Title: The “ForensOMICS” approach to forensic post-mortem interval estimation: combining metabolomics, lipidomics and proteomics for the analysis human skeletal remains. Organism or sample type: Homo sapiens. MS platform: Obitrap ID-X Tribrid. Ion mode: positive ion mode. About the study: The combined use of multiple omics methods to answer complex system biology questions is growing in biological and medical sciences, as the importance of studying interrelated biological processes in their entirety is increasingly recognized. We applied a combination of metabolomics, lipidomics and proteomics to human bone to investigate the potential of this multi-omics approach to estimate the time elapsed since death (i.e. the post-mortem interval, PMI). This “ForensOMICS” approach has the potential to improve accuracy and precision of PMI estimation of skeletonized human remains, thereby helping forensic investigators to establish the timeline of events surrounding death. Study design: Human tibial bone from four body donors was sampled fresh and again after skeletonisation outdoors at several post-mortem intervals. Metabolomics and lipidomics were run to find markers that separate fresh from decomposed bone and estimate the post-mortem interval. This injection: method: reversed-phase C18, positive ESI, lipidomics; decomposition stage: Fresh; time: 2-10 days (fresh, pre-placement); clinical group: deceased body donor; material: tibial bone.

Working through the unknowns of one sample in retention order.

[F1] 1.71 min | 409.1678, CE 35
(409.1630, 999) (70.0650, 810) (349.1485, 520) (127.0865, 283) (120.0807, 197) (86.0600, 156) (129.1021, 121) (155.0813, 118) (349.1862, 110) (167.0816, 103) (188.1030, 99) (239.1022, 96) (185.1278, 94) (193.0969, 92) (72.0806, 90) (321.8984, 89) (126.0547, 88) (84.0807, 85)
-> Fragments with one fitting formula: 167.0816 C8H11N2O2+, 155.0813 C7H11N2O2+, 129.1021 C6H13N2O+, 127.0865 C6H11N2O+, 120.0807 C8H10N+, 86.0600 C4H8NO+, 72.0806 C4H10N+, 70.0650 C4H8N+. The spectrum may be mixed.

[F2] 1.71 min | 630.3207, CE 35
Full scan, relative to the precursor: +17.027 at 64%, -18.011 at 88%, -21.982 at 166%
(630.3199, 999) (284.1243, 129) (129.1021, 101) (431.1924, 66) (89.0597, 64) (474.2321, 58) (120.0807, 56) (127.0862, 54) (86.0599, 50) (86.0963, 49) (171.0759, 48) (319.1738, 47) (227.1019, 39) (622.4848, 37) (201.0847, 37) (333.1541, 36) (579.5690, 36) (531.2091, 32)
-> Fragments with one fitting formula: 171.0759 C7H11N2O3+, 129.1021 C6H13N2O+, 120.0807 C8H10N+, 89.0597 C4H9O2+, 86.0963 C5H12N+, 86.0599 C4H8NO+.

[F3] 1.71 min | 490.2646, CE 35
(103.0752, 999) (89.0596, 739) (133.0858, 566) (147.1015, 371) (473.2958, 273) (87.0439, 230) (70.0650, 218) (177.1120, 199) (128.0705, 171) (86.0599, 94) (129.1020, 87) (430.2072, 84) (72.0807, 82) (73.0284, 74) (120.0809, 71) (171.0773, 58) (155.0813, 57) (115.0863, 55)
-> Best ion formula, uncertain: C24H36N5O6+. This scan alone may not settle the call. Estimated probability 0.73. The spectrum may be mixed.

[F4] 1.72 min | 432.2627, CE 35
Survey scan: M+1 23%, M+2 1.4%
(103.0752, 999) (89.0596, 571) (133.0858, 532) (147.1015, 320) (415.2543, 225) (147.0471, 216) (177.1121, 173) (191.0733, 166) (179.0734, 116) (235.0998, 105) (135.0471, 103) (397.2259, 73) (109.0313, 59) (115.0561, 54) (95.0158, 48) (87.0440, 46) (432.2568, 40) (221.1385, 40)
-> Fragments with one fitting formula: 147.1015 C7H15O3+, 103.0752 C5H11O2+, 89.0596 C4H9O2+.

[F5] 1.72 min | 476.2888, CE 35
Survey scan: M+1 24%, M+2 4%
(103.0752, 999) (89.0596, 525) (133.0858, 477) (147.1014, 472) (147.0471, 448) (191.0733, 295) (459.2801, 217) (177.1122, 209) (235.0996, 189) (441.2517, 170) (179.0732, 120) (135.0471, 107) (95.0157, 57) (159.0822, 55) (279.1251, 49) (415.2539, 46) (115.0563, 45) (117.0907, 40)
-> Losses from the precursor: H2O + NH3 to 441.2517. Fragments with one fitting formula: 147.1014 C7H15O3+, 103.0752 C5H11O2+, 89.0596 C4H9O2+.

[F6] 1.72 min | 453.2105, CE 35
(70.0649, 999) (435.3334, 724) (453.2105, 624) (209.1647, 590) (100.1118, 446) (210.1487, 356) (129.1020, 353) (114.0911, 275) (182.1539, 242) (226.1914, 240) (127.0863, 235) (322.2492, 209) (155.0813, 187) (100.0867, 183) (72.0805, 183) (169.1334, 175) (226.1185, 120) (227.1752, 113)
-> Fragments with one fitting formula: 155.0813 C7H11N2O2+, 129.1020 C6H13N2O+, 127.0863 C6H11N2O+, 114.0911 C6H12NO+, 100.1118 C6H14N+, 100.0867 C4H10N3+, 72.0805 C4H10N+, 70.0649 C4H8N+. The spectrum may be mixed.

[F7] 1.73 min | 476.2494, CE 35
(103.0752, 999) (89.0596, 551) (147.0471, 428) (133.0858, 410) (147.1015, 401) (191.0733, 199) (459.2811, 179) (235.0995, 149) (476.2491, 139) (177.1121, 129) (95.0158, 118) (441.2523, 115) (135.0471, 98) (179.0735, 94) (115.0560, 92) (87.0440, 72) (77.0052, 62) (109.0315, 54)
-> Fragments with one fitting formula: 147.1015 C7H15O3+, 103.0752 C5H11O2+, 89.0596 C4H9O2+, 87.0440 C4H7O2+. The spectrum may be mixed.

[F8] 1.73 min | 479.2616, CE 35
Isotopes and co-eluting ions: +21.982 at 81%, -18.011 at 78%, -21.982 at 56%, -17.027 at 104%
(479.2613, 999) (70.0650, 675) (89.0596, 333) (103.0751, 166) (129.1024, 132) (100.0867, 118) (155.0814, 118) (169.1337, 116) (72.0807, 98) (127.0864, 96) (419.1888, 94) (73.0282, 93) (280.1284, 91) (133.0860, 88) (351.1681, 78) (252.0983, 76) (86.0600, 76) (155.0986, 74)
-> Fragments with one fitting formula: 169.1337 C9H17N2O+, 155.0814 C7H11N2O2+, 129.1024 C6H13N2O+, 103.0751 C5H11O2+, 100.0867 C4H10N3+, 89.0596 C4H9O2+, 72.0807 C4H10N+, 70.0650 C4H8N+. Formula candidates: C22H35N6O6+ (score 0.13, explains 92%).
